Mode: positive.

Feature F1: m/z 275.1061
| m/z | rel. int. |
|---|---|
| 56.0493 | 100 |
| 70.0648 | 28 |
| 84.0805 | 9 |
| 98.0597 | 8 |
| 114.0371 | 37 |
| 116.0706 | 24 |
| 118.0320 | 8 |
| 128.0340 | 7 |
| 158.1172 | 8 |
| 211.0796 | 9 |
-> Assigned ions: 114.0371 C5H8NS+, 56.0493 C3H6N+. Best ion formula, uncertain: C11H19N2O4S+. Estimated probability 0.87. Elutes at 2.2 min.

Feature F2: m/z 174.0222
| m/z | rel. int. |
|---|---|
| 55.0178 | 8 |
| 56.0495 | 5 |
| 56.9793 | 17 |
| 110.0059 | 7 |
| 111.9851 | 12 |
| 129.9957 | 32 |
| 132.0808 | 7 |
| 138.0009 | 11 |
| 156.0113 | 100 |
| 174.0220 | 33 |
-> Losses from the precursor: H2O to 156.0113, 2 H2O to 138.0009. Tentatively 2-(1-hydroxyethyl)-1,3-thiazole-4-carboxylic acid, CC(O)c1nc(C(=O)O)cs1 (C6H7NO3S, [M+H]+). Class: Azoles. Estimated probability 0.59. Elutes at 2.2 min.
Candidates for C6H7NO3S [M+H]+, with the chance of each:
2-(1-hydroxyethyl)-1,3-thiazole-4-carboxylic acid, CC(O)c1nc(C(=O)O)cs1: 59%
not listed: 41%

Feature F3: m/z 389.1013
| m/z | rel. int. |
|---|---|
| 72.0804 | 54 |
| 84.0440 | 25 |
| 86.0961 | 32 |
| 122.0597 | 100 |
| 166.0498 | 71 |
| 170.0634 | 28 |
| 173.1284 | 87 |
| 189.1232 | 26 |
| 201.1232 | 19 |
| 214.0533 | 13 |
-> By mass alone: 173.1284 C8H17N2O2+, 122.0597 C7H8NO+, 86.0961 C5H12N+, 84.0440 C4H6NO+, 72.0804 C4H10N+. Candidate ion formulas, none certain: C15H21N2O8S+ 0.84. The first would be C15H20N2O8S as [M+H]+. Elutes at 2.2 min.

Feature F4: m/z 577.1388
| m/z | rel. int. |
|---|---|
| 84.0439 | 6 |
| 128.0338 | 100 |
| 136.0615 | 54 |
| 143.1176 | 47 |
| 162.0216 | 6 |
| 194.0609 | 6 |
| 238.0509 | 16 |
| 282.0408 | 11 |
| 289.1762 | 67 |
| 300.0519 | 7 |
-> By mass alone: 143.1176 C7H15N2O+, 136.0615 C5H6N5+, 128.0338 C5H6NO3+, 84.0439 C4H6NO+. Elutes at 2.3 min.

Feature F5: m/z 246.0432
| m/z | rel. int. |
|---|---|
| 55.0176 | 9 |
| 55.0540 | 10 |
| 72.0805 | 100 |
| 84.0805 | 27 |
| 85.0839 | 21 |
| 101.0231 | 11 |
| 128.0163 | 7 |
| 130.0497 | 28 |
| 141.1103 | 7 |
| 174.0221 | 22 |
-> Fragments: 174.0221 C6H8NO3S+, 130.0497 C5H8NO3+, 101.0231 C4H5O3+, 84.0805 C5H10N+. Ion C9H12NO5S+, likely [M+H]+ of C9H11NO5S; structure open. Elutes at 2.3 min.

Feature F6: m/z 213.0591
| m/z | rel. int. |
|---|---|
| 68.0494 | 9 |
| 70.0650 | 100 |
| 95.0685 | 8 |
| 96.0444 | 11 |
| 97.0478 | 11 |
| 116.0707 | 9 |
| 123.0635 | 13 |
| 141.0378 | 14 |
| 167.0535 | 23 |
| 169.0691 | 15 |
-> Losses from the precursor: CO2 to 169.0691, CH2O2 to 167.0535. The ion is C9H10NO5+. What was isolated is the M+1 isotope of that ion. Elutes at 2.3 min.

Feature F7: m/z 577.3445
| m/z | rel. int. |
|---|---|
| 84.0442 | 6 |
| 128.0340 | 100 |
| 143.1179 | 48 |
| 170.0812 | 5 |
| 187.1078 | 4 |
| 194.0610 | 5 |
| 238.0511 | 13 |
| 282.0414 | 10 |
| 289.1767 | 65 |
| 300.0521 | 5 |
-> The ion at 289.1767 would be the monomer if this is a proton-bound dimer. By mass alone: 143.1179 C7H15N2O+, 128.0340 C5H6NO3+, 84.0442 C4H6NO+. Elutes at 2.3 min.

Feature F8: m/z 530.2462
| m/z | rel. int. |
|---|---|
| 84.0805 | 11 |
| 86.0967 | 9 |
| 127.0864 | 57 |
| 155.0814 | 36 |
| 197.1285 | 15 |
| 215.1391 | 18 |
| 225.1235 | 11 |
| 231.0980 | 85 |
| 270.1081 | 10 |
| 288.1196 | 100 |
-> By mass alone: 155.0814 C7H11N2O2+, 127.0864 C6H11N2O+, 86.0967 C5H12N+, 84.0805 C5H10N+. Elutes at 2.3 min.

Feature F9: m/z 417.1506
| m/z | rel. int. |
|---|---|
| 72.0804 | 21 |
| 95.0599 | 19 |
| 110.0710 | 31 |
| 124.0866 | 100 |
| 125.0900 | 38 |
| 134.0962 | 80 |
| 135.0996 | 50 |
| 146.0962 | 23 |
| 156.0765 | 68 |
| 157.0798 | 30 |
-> By mass alone: 156.0765 C6H10N3O2+, 146.0962 C10H12N+, 134.0962 C9H12N+, 124.0866 C6H10N3+, 110.0710 C5H8N3+, 95.0599 C5H7N2+, 72.0804 C4H10N+. Elutes at 2.4 min.

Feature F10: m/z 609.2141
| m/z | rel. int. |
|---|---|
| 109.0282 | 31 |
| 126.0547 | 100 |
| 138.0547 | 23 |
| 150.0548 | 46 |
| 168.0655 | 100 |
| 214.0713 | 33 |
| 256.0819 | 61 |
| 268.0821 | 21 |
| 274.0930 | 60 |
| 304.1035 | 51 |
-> By mass alone: 168.0655 C8H10NO3+, 138.0547 C7H8NO2+, 126.0547 C6H8NO2+, 109.0282 C6H5O2+. Elutes at 2.4 min.

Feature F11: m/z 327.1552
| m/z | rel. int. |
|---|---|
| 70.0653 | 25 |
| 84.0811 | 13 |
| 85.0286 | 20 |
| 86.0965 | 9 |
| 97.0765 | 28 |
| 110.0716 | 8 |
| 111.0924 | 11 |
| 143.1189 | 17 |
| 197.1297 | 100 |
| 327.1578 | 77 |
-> By mass alone: 86.0965 C5H12N+, 85.0286 C4H5O2+, 84.0811 C5H10N+, 70.0653 C4H8N+. Elutes at 2.4 min.

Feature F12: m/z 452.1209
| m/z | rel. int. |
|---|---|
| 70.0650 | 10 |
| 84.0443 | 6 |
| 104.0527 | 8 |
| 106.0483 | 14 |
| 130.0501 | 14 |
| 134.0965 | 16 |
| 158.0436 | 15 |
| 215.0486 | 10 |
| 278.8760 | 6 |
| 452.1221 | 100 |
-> Best ion formula, uncertain: C16H23N5NaO7S+. This scan alone may not settle the call. Estimated probability 0.80. Elutes at 2.4 min.

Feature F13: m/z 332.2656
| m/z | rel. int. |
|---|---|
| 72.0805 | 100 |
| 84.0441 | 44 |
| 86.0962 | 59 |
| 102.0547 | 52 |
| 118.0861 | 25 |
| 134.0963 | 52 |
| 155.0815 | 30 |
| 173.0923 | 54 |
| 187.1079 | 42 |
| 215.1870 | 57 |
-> By mass alone: 173.0923 C7H13N2O3+, 118.0861 C5H12NO2+, 102.0547 C4H8NO2+, 86.0962 C5H12N+, 84.0441 C4H6NO+, 72.0805 C4H10N+. Candidate ion formulas, none certain: C15H34N5O3+ 0.23. Elutes at 2.5 min.

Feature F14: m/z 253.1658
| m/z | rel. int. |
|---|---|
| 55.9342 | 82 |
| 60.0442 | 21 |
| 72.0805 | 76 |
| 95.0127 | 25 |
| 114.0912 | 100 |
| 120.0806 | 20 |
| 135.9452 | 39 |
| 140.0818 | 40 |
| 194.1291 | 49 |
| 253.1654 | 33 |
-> By mass alone: 140.0818 C6H10N3O+, 120.0806 C8H10N+, 114.0912 C6H12NO+, 72.0805 C4H10N+, 60.0442 C2H6NO+. Elutes at 2.5 min.

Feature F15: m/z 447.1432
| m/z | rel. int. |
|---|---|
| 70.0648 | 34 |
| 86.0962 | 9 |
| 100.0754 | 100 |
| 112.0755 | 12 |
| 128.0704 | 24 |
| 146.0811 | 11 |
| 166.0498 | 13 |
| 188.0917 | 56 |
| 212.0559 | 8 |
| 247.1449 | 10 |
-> By mass alone: 146.0811 C6H12NO3+, 128.0704 C6H10NO2+, 112.0755 C6H10NO+, 100.0754 C5H10NO+, 86.0962 C5H12N+, 70.0648 C4H8N+. Candidate ion formulas, none certain: C21H24ClN4O5+ 0.29. Elutes at 2.5 min.

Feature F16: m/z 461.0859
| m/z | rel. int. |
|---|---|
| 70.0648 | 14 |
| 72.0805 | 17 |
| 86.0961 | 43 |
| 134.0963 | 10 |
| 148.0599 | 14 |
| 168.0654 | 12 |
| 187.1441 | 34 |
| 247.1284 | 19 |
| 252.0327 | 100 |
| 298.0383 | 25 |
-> By mass alone: 168.0654 C8H10NO3+, 134.0963 C9H12N+, 86.0961 C5H12N+, 72.0805 C4H10N+, 70.0648 C4H8N+. Candidate ion formulas, none certain: C17H21N2O11S+ 0.15. Elutes at 2.5 min.

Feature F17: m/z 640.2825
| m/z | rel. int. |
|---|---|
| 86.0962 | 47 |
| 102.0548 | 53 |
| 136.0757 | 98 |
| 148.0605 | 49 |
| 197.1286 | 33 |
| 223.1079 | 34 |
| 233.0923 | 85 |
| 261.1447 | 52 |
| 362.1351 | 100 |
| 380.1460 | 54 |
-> Best ion formula, uncertain: C28H42N5O12+. Estimated probability 0.64. Elutes at 2.6 min.
Candidates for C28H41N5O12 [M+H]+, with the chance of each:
CCC(C)C(NC(=O)C(CCC(=O)O)NC(=O)C(Cc1ccc(O)cc1)NC(=O)C(N)CO)C(=O)NC(CCC(=O)O)C(=O)O (in silico): 8%
CCCCC(NC(=O)C(CO)NC(=O)C(Cc1ccc(O)cc1)NC(=O)C(CO)NC(C)=O)C(=O)NC(CCC(=O)O)C(=O)O: 4%
not listed: 88%

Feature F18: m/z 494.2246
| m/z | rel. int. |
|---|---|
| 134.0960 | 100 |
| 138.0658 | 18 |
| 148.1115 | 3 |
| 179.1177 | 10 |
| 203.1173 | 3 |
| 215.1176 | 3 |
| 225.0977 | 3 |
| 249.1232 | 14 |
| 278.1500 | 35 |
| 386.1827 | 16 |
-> By mass alone: 138.0658 C6H8N3O+, 134.0960 C9H12N+. Candidate ion formulas, none certain: C22H32N5O8+ 0.23. Elutes at 2.7 min.

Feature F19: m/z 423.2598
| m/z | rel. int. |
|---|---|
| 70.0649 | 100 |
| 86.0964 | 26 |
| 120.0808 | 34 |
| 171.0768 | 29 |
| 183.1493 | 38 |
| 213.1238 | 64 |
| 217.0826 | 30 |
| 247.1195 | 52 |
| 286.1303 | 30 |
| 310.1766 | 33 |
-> Ion C21H35N4O5+, likely [M+H]+ of C21H34N4O5; structure open. Class: Polypeptides. This scan alone may not settle the call. Estimated probability 0.90. Elutes at 2.7 min.
Candidates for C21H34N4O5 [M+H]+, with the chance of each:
CC(C)CC(N)C(=O)N1CCCC1C(=O)N1CCCC1C(=O)N1CCCC1C(=O)O (in silico): 10%
CCC(C)C(N)C(=O)N1CCCC1C(=O)N1CCCC1C(=O)N1CCCC1C(=O)O (in silico): 7%
not listed: 83%

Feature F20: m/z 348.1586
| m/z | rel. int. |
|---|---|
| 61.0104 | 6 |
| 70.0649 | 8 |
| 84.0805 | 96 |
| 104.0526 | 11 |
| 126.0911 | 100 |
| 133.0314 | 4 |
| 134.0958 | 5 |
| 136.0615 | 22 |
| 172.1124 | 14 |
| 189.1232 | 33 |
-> Candidate ion formulas, none certain: C14H26N3O5S+ 0.87. The first would be C14H25N3O5S as [M+H]+. If C14H26N3O5S+: fragments: 189.1232 C8H17N2O3+, 126.0911 C7H12NO+, 84.0805 C5H10N+. Elutes at 2.8 min.

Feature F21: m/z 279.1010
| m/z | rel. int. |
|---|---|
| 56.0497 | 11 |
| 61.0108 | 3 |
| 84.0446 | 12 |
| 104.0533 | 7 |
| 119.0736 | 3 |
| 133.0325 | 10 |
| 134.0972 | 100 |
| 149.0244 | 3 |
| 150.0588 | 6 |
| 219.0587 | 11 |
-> Best ion formula, uncertain: C10H19N2O5S+. This ion alone may not settle the call. Estimated probability 0.83. Elutes at 2.9 min.

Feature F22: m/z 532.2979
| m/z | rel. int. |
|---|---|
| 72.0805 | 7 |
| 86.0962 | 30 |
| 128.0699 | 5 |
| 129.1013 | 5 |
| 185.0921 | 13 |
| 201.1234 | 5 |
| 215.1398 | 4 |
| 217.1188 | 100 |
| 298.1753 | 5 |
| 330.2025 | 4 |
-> By mass alone: 86.0962 C5H12N+, 72.0805 C4H10N+. Elutes at 2.9 min.

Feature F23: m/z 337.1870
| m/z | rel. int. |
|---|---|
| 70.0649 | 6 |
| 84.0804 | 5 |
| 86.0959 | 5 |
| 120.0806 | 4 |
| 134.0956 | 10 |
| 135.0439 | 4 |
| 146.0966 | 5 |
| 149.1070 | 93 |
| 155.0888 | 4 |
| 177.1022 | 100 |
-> Best ion formula, uncertain: C16H25N4O4+. Estimated probability 0.81. Elutes at 2.9 min.

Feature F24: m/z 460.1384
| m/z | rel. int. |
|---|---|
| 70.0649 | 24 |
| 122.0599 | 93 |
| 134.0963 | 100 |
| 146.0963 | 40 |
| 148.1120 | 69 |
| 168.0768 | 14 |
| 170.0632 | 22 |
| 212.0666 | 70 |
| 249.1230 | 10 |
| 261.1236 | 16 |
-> Candidate ion formulas, none certain: C18H26N3O9S+ 0.70. The first would be C18H25N3O9S as [M+H]+. If C18H26N3O9S+: peaks explained: 212.0666 C8H10N3O4+, 148.1120 C10H14N+, 146.0963 C10H12N+, 134.0963 C9H12N+, 122.0599 C7H8NO+, 70.0649 C4H8N+. Elutes at 2.9 min.

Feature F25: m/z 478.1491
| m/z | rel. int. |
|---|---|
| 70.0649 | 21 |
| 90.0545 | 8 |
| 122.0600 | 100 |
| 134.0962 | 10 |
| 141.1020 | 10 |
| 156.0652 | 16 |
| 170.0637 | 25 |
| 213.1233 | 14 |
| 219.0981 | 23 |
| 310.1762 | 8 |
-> By mass alone: 156.0652 C7H10NO3+, 141.1020 C7H13N2O+, 134.0962 C9H12N+, 122.0600 C7H8NO+, 90.0545 C3H8NO2+, 70.0649 C4H8N+. Elutes at 2.9 min.

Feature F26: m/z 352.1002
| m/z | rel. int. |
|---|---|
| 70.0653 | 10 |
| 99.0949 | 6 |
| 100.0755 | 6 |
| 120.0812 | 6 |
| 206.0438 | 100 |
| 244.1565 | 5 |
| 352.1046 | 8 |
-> By mass alone: 100.0755 C5H10NO+, 70.0653 C4H8N+. Candidate ion formulas, none certain: C14H19NNaO8+ 0.49. Elutes at 3.0 min.

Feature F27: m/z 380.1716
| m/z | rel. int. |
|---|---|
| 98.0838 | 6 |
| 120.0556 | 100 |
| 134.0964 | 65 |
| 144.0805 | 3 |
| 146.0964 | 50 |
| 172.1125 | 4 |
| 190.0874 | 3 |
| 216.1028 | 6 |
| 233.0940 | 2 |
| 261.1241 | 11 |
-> Best ion formula, uncertain: C20H22N5O3+. This ion alone may not settle the call. Estimated probability 0.61. Elutes at 3.0 min.

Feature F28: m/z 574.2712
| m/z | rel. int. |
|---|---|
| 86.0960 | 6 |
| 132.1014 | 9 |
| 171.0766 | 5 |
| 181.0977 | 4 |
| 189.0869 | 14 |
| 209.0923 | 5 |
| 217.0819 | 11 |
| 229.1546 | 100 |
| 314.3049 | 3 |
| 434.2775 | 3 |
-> By mass alone: 171.0766 C7H11N2O3+, 132.1014 C6H14NO2+, 86.0960 C5H12N+. Elutes at 3.0 min.

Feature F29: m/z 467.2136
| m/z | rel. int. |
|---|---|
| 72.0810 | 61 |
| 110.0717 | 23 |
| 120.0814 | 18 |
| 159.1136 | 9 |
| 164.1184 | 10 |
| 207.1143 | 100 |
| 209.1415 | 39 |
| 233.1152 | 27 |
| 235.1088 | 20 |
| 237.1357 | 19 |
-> Main product ions: 110.0717 C5H8N3+, 72.0810 C4H10N+. Ion C21H31N4O8+, likely [M+H]+ of C21H30N4O8; structure open. Class: Polypeptides. Estimated probability 0.96. Elutes at 3.0 min.
Candidates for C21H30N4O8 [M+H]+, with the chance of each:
CC(C)C(NC(=O)C(Cc1ccccc1)NC(=O)C(N)CO)C(=O)NC(CC(=O)O)C(=O)O (in silico): 10%
not listed: 90%

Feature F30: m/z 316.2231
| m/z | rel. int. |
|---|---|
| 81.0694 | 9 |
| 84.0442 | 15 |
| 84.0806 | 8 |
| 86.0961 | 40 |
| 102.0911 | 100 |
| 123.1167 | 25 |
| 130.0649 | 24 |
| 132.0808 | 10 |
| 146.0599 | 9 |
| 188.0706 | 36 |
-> Best ion formula, uncertain: C15H30N3O4+. This spectrum alone may not be enough to confirm it. Estimated probability 0.60. Elutes at 3.1 min.

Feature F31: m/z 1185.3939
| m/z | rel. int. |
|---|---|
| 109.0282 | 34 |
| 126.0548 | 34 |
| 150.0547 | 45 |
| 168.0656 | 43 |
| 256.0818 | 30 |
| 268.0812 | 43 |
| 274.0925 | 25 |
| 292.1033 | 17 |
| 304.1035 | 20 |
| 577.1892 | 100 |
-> By mass alone: 168.0656 C8H10NO3+, 126.0548 C6H8NO2+, 109.0282 C6H5O2+. Elutes at 3.1 min.

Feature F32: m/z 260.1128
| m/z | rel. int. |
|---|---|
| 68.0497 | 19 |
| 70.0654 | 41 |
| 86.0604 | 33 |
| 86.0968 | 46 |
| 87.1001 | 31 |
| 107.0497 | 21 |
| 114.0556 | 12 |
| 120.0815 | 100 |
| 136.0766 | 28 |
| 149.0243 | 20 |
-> Losses from the precursor: C6H10O4 to 114.0556. Ion C11H18NO6+, likely [M+H]+ of C11H17NO6; structure open. Class: Carboxylic acids and derivatives. This scan alone may not settle the call. Estimated probability 0.92. Elutes at 3.2 min.

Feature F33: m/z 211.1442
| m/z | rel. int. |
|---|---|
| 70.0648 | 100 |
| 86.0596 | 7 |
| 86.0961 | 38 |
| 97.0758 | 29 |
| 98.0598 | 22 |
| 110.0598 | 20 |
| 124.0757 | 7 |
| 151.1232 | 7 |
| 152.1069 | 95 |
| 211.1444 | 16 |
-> [M+H]+ of C11H18N2O2; probably Cyclo(proline-leucine), CC(C)CC1NC(=O)C2CCCN2C1=O or a near isomer. Estimated probability 0.77. Elutes at 3.2 min.
Candidates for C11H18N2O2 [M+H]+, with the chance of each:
Cyclo(proline-leucine), CC(C)CC1NC(=O)C2CCCN2C1=O: 77%
not listed: 23%

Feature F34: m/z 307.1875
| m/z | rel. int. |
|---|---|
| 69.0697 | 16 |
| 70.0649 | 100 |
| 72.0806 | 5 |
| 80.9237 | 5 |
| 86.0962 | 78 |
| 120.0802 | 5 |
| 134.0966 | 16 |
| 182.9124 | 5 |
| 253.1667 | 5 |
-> By mass alone: 134.0966 C9H12N+, 86.0962 C5H12N+, 72.0806 C4H10N+, 70.0649 C4H8N+, 69.0697 C5H9+. Candidate ion formulas, none certain: C13H27N2O6+ 0.10. Elutes at 3.2 min.

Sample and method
Species: Amycolatopsis japonicum
Mass spectrometer: Orbitrap ID-X
Preparation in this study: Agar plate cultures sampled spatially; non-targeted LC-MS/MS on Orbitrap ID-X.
Setting: agar plate
Genotype: EDDS gene deletion mutant
Project: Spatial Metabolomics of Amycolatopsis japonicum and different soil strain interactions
